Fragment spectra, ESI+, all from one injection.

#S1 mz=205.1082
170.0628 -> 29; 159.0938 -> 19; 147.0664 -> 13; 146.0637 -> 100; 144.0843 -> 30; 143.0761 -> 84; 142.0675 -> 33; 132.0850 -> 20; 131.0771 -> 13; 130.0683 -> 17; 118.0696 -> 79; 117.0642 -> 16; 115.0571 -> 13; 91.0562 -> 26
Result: Probably not a sample metabolite as such: calcium adduct ion, CaC6H19N3O2+. (p = 0.71). RT = 1.3 min

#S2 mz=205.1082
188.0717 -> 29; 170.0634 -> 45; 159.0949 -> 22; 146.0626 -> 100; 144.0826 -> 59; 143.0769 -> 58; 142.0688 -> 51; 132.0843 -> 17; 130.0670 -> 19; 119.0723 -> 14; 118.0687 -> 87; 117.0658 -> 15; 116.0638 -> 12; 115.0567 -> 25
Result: Probably not a sample metabolite as such: calcium adduct ion, CaC6H19N3O2+. (p = 0.71). RT = 1.4 min

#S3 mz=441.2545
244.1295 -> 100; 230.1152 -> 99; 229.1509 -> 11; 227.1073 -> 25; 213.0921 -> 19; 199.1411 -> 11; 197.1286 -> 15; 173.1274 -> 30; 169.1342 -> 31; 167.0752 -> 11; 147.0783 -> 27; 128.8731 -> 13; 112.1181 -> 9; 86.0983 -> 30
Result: Best ion formula, uncertain: C20H34N5O6+. The selected precursor is its M+1 isotope peak. (p = 0.60). RT = 1.7 min

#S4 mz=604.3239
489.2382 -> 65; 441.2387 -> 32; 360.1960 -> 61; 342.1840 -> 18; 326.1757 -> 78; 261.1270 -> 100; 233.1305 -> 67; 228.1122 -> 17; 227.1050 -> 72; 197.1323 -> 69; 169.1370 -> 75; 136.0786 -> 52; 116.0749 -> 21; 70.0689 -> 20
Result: Best ion formula, uncertain: C29H43N6O8+. The selected precursor is its M+1 isotope peak. (p = 0.52). RT = 2.2 min

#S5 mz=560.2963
489.2458 -> 2; 413.2239 -> 2; 392.1827 -> 8; 316.1674 -> 7; 299.1596 -> 2; 246.1196 -> 11; 245.1171 -> 100 = C15H17O3+; 217.1351 -> 6 = C13H17N2O+; 170.1019 -> 5 = C6H12N5O+; 169.1016 -> 25 = C13H13+; 142.1140 -> 2; 141.1063 -> 12; 120.0853 -> 8; 70.0695 -> 5
Result: Likely formula C24H41N5O10 ([M+H]+, ion C24H42N5O10+). A better scan would help confirm this. (p = 0.77). RT = 2.3 min.
Possible structures for C24H41N5O10 [M+H]+ (probability): CCC(C)C(NC(=O)C(CCC(=O)O)NC(=O)C(N)C(C)O)C(=O)N1CCCC1C(=O)NC(C(=O)O)C(C)O (in silico), p=0.09; CC(C)CC(NC(=O)C(CCC(=O)O)NC(=O)C(N)C(C)O)C(=O)N1CCCC1C(=O)NC(C(=O)O)C(C)O (in silico), p=0.05; other, p=0.86

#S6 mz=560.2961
413.2218 -> 3; 392.1800 -> 7 = C14H26N5O8+; 360.1930 -> 6; 316.1666 -> 10; 298.1513 -> 4; 247.1164 -> 4; 246.1210 -> 11; 245.1186 -> 100 = C15H17O3+; 217.1378 -> 6; 170.0989 -> 3; 169.1010 -> 25 = C13H13+; 141.1046 -> 16; 120.0853 -> 9; 70.0684 -> 6
Result: Likely formula C24H41N5O10 ([M+H]+, ion C24H42N5O10+). A better scan would help confirm this. (p = 0.75). RT = 2.3 min.
Possible structures for C24H41N5O10 [M+H]+ (probability): CCC(C)C(NC(=O)C(CCC(=O)O)NC(=O)C(N)C(C)O)C(=O)N1CCCC1C(=O)NC(C(=O)O)C(C)O (in silico), p=0.09; CC(C)CC(NC(=O)C(CCC(=O)O)NC(=O)C(N)C(C)O)C(=O)N1CCCC1C(=O)NC(C(=O)O)C(C)O (in silico), p=0.05; other, p=0.86

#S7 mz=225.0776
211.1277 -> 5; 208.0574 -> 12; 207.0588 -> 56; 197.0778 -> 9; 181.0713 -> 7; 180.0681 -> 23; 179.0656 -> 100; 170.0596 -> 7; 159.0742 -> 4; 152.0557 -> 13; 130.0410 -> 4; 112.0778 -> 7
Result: Best ion formula, uncertain: C12H9N4O+. Some main peaks are unassigned, so the spectrum may be mixed. RT = 3.4 min

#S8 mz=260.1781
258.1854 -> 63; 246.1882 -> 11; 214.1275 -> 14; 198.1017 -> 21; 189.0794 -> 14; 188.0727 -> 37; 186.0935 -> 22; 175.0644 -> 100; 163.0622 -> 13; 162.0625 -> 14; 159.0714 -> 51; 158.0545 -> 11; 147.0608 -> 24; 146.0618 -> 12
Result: Best ion formula, uncertain: C15H22N3O+. The call may need more than this one scan. RT = 3.6 min

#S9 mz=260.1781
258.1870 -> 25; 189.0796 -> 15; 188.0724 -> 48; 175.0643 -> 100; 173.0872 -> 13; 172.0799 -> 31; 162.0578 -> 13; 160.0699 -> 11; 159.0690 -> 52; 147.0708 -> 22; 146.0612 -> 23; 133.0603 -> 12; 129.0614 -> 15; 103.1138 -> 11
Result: Best ion formula, uncertain: C15H22N3O+. The call may need more than this one scan. RT = 3.8 min

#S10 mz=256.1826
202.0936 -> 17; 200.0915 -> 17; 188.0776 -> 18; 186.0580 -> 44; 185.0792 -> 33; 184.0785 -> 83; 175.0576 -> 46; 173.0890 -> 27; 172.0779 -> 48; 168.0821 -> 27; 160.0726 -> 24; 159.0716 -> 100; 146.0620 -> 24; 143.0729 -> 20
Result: Probably not a sample metabolite as such: calcium adduct ion, CaC12H28N2O+. A better scan would help confirm this. (p = 0.71). RT = 4.1 min

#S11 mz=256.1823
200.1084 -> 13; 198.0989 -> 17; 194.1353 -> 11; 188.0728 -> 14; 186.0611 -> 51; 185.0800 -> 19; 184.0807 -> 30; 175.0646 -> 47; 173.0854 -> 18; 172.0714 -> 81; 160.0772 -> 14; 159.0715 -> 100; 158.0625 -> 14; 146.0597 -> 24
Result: Probably not a sample metabolite as such: calcium adduct ion, CaC12H28N2O+. A better scan would help confirm this. (p = 0.69). RT = 4.1 min

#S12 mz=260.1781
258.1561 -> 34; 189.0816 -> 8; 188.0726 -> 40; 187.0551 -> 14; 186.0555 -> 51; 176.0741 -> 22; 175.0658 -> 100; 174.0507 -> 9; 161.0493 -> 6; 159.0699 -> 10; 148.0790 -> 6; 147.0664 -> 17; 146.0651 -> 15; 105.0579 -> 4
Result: Probably not a sample metabolite as such: calcium adduct ion, CaC11H28N2O2+. (p = 0.64). RT = 4.2 min

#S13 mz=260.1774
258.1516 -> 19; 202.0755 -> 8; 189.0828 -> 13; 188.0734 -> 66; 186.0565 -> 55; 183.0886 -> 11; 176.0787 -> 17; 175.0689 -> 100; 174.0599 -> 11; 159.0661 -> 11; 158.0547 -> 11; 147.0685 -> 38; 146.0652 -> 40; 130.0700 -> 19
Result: Probably not a sample metabolite as such: calcium adduct ion, CaC11H28N2O2+. (p = 0.64). RT = 4.4 min

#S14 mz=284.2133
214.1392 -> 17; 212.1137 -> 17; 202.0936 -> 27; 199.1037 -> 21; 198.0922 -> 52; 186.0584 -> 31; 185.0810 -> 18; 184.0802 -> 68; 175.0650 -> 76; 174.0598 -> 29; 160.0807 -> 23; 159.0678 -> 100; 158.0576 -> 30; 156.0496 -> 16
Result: Probably not a sample metabolite as such: calcium adduct ion, CaC14H32N2O+. (p = 0.83). RT = 4.4 min

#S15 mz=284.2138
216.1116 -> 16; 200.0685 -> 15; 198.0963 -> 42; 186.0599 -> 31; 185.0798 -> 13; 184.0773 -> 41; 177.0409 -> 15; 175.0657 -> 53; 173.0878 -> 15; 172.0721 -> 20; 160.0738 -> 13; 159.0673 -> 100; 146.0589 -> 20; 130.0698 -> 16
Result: Probably not a sample metabolite as such: calcium adduct ion, CaC14H32N2O+. (p = 0.83). RT = 4.4 min

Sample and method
Source: Pseudomonas aeruginosa
MS platform: microTOF LC
Extract: ethyl acetate/methanol
Genotype: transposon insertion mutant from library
Strain: PA14
Project: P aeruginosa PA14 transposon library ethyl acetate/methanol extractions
Keywords: proteomics
